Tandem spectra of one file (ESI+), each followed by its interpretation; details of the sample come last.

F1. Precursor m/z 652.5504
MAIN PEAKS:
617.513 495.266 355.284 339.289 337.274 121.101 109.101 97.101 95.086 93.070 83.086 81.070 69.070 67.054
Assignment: Best ion formula, uncertain: C39H74NO6+. RT = 632 s.
Assigned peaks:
67.054 C5H7+
69.070 C5H9+
81.070 C6H9+
83.086 C6H11+
93.070 C7H9+
95.086 C7H11+
97.101 C7H13+
109.101 C8H13+
121.101 C9H13+
337.274 C21H37O3+
339.289 C21H39O3+
355.284 C21H39O4+
617.513 C39H69O5+ (loss of H2O + NH3)

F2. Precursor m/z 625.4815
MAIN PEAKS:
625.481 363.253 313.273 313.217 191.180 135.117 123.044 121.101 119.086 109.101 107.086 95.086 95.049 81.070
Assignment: Ion C40H65O5+, likely [M+H]+ of C40H64O5; structure open. A better scan would help confirm this. Confidence 0.74. RT = 633 s.
Assigned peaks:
81.070 C6H9+
95.049 C6H7O+
95.086 C7H11+
107.086 C8H11+
109.101 C8H13+
119.086 C9H11+
121.101 C9H13+
123.044 C7H7O2+
135.117 C10H15+
191.180 C14H23+
313.217 C21H29O2+
313.273 C19H37O3+
363.253 C22H35O4+
625.481 C40H65O5+ (precursor)

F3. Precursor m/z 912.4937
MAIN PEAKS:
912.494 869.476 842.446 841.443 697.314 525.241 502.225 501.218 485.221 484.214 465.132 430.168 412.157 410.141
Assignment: Formula: undetermined. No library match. RT = 633 s

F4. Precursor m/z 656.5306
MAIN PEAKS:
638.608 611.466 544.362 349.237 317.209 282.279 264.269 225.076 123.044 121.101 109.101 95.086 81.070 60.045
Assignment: Best ion formula, uncertain: C34H74NO10+. The call may need more than this one scan. Confidence 0.52. RT = 621 s.
Assigned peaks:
81.070 C6H9+
95.086 C7H11+
109.101 C8H13+
121.101 C9H13+
123.044 C7H7O2+
225.076 C11H13O5+
264.269 C18H34N+
282.279 C18H36NO+
349.237 C21H33O4+

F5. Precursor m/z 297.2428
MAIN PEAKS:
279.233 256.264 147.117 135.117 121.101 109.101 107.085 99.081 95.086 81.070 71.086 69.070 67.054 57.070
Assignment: Composition C18H33O3+; not identified further. Confidence 1.00. RT = 635 s.
Assigned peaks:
57.070 C4H9+
67.054 C5H7+
69.070 C5H9+
71.086 C5H11+
81.070 C6H9+
95.086 C7H11+
99.081 C6H11O+
107.085 C8H11+
109.101 C8H13+
121.101 C9H13+
135.117 C10H15+
147.117 C11H15+
279.233 C18H31O2+ (loss of H2O)

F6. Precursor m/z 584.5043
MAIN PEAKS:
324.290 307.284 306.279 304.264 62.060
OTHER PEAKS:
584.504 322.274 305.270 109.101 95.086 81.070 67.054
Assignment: Ion C38H66NO3+, likely [M+H]+ of C38H65NO3; structure open. Confidence 0.71. RT = 625 s.
Chance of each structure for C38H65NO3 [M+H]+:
CCC=CCC=CCC=CCCCCCCCC(=O)OCCNC(=O)CCCCCCCC=CCC=CCCCCC (in silico) 10%
CCC=CCC=CCC=CCCCCCCCC(=O)N(CCO)C(=O)CCCCCCCC=CCC=CCCCCC (in silico) 5%
something else 85%
Assigned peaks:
62.060 C2H8NO+
67.054 C5H7+
81.070 C6H9+
95.086 C7H11+
109.101 C8H13+
304.264 C20H34NO+
306.279 C20H36NO+
322.274 C20H36NO2+
324.290 C20H38NO2+
584.504 C38H66NO3+ (precursor)

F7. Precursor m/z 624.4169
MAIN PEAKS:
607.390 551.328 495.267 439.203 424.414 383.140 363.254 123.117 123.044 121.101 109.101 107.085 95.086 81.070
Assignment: Best ion formula, uncertain: C38H59NO4P+. This ion alone may not settle the call. Confidence 0.66. RT = 631 s.
Assigned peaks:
81.070 C6H9+
95.086 C7H11+
107.085 C8H11+
109.101 C8H13+
121.101 C9H13+
123.117 C9H15+
383.140 C22H24O4P+
439.203 C26H32O4P+
495.267 C30H40O4P+
551.328 C34H48O4P+ (loss of C4H11N)
607.390 C38H56O4P+ (loss of NH3)

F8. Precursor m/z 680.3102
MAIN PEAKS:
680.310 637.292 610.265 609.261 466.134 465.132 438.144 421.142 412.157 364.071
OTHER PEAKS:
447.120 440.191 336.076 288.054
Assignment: Formula: undetermined. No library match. RT = 639 s

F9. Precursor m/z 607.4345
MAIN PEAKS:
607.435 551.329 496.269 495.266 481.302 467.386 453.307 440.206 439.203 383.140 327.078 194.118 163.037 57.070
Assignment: Best ion formula, uncertain: C37H60NaO5+. A better scan would help confirm this. Much of the strong signal is not assigned to this ion. RT = 630 s

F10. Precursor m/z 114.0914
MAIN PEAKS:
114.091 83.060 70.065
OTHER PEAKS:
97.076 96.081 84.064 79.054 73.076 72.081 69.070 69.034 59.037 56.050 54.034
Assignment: Ion C6H12NO+, likely [M+H]+ of C6H11NO; structure open. RT = 630 s

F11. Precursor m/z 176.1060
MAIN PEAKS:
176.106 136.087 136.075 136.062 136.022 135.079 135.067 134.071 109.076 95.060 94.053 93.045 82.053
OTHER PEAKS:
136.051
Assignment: Fragments with one fitting formula: 136.087 C7H10N3+, 135.067 C6H7N4+, 134.071 C7H8N3+, 109.076 C6H9N2+. Formula: undetermined. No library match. RT = 635 s

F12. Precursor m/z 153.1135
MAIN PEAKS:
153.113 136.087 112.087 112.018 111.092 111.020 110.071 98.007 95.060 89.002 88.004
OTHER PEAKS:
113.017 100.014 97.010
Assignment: Composition C7H13N4+; not identified further. Much of the strong signal is not assigned to this ion. RT = 631 s

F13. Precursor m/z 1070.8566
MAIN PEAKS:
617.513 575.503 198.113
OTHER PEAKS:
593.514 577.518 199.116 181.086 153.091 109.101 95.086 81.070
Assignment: Fragments with one fitting formula: 95.086 C7H11+, 81.070 C6H9+. Formula: undetermined. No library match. RT = 626 s

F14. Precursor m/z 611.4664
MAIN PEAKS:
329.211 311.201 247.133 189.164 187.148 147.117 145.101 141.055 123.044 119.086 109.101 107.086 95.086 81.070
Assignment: Best ion formula, uncertain: C39H63O5+. This ion alone may not settle the call. Confidence 0.64. RT = 632 s.
Assigned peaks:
81.070 C6H9+
95.086 C7H11+
107.086 C8H11+
109.101 C8H13+
119.086 C9H11+
123.044 C7H7O2+
141.055 C7H9O3+
145.101 C11H13+
147.117 C11H15+
187.148 C14H19+
189.164 C14H21+
247.133 C15H19O3+
311.201 C21H27O2+
329.211 C21H29O3+

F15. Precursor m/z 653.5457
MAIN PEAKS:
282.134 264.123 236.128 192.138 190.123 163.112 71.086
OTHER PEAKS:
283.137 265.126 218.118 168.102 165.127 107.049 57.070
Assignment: Fragments with one fitting formula: 165.127 C11H17O+, 163.112 C11H15O+, 71.086 C5H11+, 57.070 C4H9+. Formula candidates: C38H73N2O6+ (score 0.31, explains 87%). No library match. RT = 622 s

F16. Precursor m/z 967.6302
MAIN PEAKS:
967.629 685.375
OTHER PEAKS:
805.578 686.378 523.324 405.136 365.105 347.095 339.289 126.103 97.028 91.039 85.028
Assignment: Fragments with one fitting formula: 126.103 C6H12N3+, 97.028 C5H5O2+, 91.039 C3H7O3+, 85.028 C4H5O2+. Formula: undetermined. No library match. RT = 628 s

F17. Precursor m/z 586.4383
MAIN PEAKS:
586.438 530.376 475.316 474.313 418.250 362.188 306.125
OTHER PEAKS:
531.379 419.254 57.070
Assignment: Ion C36H61NO3P+, likely [M+H]+ of C36H60NO3P; structure open. Class: Benzene and substituted derivatives. Confidence 0.83. RT = 636 s.
Chance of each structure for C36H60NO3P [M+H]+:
CCCCN(CCCC)P(=O)(Oc1ccc(C(C)(C)C)cc1C(C)(C)C)Oc1ccc(C(C)(C)C)cc1C(C)(C)C (in silico) 11%
CC(C)(C)c1cc(C(C)(C)C)c(OP(N)(=O)Oc2c(C(C)(C)C)cc(C(C)(C)C)cc2C(C)(C)C)c(C(C)(C)C)c1 (in silico) 3%
something else 86%
Assigned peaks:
57.070 C4H9+
306.125 C16H21NO3P+
362.188 C20H29NO3P+
418.250 C24H37NO3P+
474.313 C28H45NO3P+
530.376 C32H53NO3P+ (loss of C4H8)
586.438 C36H61NO3P+ (precursor)

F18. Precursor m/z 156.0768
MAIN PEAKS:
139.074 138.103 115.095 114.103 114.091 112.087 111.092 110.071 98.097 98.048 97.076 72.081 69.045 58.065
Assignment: Composition C6H10N3O2+; not identified further. Confidence 0.97. RT = 635 s.
Assigned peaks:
58.065 C3H8N+ (loss of C3H2N2O2)
69.045 C3H5N2+ (loss of C3H5NO2)
72.081 C4H10N+ (loss of C2N2O2)
97.076 C5H9N2+ (loss of CHNO2)
110.071 C5H8N3+ (loss of CH2O2)
112.087 C5H10N3+ (loss of CO2)
139.074 C6H9N3O+•

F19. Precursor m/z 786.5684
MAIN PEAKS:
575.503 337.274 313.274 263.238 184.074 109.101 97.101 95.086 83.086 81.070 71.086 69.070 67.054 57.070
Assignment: Fragments with one fitting formula: 109.101 C8H13+, 97.101 C7H13+, 95.086 C7H11+, 83.086 C6H11+, 81.070 C6H9+, 71.086 C5H11+, 69.070 C5H9+, 67.054 C5H7+, 57.070 C4H9+. Formula: undetermined. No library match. RT = 624 s

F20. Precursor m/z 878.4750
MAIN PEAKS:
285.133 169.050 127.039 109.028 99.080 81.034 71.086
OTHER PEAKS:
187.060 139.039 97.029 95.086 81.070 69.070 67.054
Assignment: Best ion formula, uncertain: C42H72NO18+. Confidence 0.56. RT = 638 s.
Assigned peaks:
67.054 C5H7+
69.070 C5H9+
71.086 C5H11+
81.034 C5H5O+
81.070 C6H9+
95.086 C7H11+
97.029 C5H5O2+
99.080 C6H11O+
109.028 C6H5O2+
127.039 C6H7O3+
139.039 C7H7O3+
169.050 C8H9O4+
187.060 C8H11O5+
285.133 C14H21O6+

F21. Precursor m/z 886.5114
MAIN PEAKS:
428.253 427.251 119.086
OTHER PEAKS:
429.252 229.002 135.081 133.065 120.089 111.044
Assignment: Fragments with one fitting formula: 135.081 C9H11O+, 119.086 C9H11+. Formula: undetermined. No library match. RT = 628 s

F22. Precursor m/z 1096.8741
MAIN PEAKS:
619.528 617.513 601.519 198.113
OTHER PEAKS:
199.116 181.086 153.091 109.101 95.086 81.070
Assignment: Fragments with one fitting formula: 95.086 C7H11+, 81.070 C6H9+. Formula: undetermined. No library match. RT = 632 s

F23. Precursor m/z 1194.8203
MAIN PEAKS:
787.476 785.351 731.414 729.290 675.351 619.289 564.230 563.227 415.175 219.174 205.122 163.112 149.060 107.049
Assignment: [M+NH4]+ of C73H108O12, probably Antioxidant 1010, CC(C)(C)c1cc(CCC(=O)OCC(COC(=O)CCc2cc(C(C)(C)C)c(O)c(C(C)(C)C)c2)(COC(=O)CCc2cc(C(C)(C)C)c(O)c(C(C)(C)C)c2)COC(=O)CCc2cc(C(C)(C)C)c(O)c(C(C)(C)C)c2)cc(C(C)(C)C)c1O. Confidence 0.84. RT = 636 s.
Chance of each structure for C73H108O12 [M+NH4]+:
Antioxidant 1010, CC(C)(C)c1cc(CCC(=O)OCC(COC(=O)CCc2cc(C(C)(C)C)c(O)c(C(C)(C)C)c2)(COC(=O)CCc2cc(C(C)(C)C)c(O)c(C(C)(C)C)c2)COC(=O)CCc2cc(C(C)(C)C)c(O)c(C(C)(C)C)c2)cc(C(C)(C)C)c1O 84%
something else 16%
Assigned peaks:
107.049 C7H7O+ hydroxybenzyl
149.060 C9H9O2+
163.112 C11H15O+
205.122 C13H17O2+
219.174 C15H23O+
415.175 C23H27O7+
675.351 C40H51O9+
729.290 C41H45O12+
731.414 C44H59O9+
785.351 C45H53O12+
787.476 C48H67O9+

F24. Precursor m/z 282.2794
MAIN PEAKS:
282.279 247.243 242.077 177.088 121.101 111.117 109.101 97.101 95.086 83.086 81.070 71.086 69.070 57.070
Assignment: Composition C18H36NO+; not identified further. Class: Fatty Acyls. Confidence 0.99. RT = 638 s.
Assigned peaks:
57.070 C4H9+
69.070 C5H9+
71.086 C5H11+
81.070 C6H9+
83.086 C6H11+
95.086 C7H11+
97.101 C7H13+
109.101 C8H13+
111.117 C8H15+
121.101 C9H13+
247.243 C18H31+ (loss of H2O + NH3)
282.279 C18H36NO+ (precursor)

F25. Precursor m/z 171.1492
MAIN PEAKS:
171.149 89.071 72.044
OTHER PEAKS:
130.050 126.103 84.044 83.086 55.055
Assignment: Ion C9H19N2O+, likely [M+H]+ of C9H18N2O; structure open. Confidence 0.88. RT = 626 s.
Chance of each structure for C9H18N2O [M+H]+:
3-Cyclohexyl-1,1-dimethylurea, CN(C)C(=O)NC1CCCCC1 27%
something else 73%
Assigned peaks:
55.055 C4H7+
72.044 C3H6NO+ (loss of C6H13N)
83.086 C6H11+ (loss of C3H8N2O)
84.044 C4H6NO+ (loss of C5H13N)
89.071 C3H9N2O+ (loss of C6H10)
171.149 C9H19N2O+ (precursor)

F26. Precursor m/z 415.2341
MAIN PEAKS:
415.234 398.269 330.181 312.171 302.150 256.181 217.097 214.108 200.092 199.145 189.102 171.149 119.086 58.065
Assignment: [M+H]+ of C22H30N4O4; probably Tentoxin, CC(C)CC1NC(=O)C(C)N(C)C(=O)CNC(=O)C(=Cc2ccccc2)N(C)C1=O or a near isomer. Class: Carboxylic acids and derivatives. Confidence 0.71. RT = 634 s.
Chance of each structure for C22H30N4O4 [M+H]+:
Tentoxin, CC(C)CC1NC(=O)C(C)N(C)C(=O)CNC(=O)C(=Cc2ccccc2)N(C)C1=O 71%
CC(C)CC1NC(=O)C(=Cc2ccccc2)N(C)C(=O)CNC(=O)C(C)N(C)C1=O 3%
something else 26%
Assigned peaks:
58.065 C3H8N+
119.086 C9H11+
171.149 C9H19N2O+
189.102 C11H13N2O+
199.145 C10H19N2O2+
200.092 C9H14NO4+
214.108 C10H16NO4+
217.097 C12H13N2O2+
256.181 C16H22N3+
302.150 C16H20N3O3+
312.171 C18H22N3O2+
330.181 C18H24N3O3+ (loss of C4H7NO)
415.234 C22H31N4O4+ (precursor)

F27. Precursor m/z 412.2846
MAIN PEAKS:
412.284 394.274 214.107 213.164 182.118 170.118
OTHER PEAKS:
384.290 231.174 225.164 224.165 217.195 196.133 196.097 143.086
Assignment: Composition C26H38NO3+; not identified further. Class: Prenol lipids. Confidence 0.99. RT = 626 s.
Assigned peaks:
143.086 C11H11+
170.118 C9H16NO2+
182.118 C10H16NO2+
196.097 C10H14NO3+
196.133 C11H18NO2+
213.164 C16H21+
217.195 C16H25+
224.165 C13H22NO2+
225.164 C17H21+
231.174 C16H23O+
384.290 C25H38NO2+ (loss of CO)
394.274 C26H36NO2+ (loss of H2O)
412.284 C26H38NO3+ (precursor)

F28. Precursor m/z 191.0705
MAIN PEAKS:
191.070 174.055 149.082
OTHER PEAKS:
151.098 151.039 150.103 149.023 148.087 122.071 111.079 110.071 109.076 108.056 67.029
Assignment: Composition C11H11O3+; not identified further. This ion alone may not settle the call. RT = 628 s

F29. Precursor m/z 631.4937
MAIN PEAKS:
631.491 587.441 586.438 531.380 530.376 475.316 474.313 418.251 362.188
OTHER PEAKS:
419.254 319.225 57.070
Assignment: Best ion formula, uncertain: C37H68NaO6+. A better scan would help confirm this. Much of the strong signal is not assigned to this ion. RT = 635 s

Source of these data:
Species: Alternaria
Mass spectrometer: Q Exactive
Preparation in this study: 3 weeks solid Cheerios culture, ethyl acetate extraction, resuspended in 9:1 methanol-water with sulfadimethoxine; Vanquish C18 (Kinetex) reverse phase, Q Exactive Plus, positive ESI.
Time: 3 weeks
Extract: ethyl acetate
Method: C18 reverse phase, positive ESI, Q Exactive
Material: fungal culture extract
Data set: Chemical and Genetic Fungal Diversity
